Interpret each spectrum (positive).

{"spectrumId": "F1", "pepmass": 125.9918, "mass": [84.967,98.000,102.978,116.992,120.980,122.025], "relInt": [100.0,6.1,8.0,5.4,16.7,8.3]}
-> Likely inorganic or metal-containing ion. (p = 0.80). Elutes at 3.2 min.

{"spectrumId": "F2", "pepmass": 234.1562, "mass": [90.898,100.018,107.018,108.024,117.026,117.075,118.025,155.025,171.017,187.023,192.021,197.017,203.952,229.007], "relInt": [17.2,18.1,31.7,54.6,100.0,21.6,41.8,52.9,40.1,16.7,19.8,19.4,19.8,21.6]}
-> No annotation. Elutes at 3.3 min.

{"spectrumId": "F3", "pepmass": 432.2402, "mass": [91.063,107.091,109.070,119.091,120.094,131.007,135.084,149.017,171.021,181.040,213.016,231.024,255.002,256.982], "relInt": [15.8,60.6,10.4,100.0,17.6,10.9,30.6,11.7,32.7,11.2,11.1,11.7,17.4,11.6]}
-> Ion formula probably C24H34NO6+. Much of the strong signal is not assigned to this ion. Elutes at 3.3 min.

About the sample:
Instrument: impact
Run type: blank
Method: aqueous extract, LC-MS positive
Title: Leishmania major ear infection Apr 2017
Accession: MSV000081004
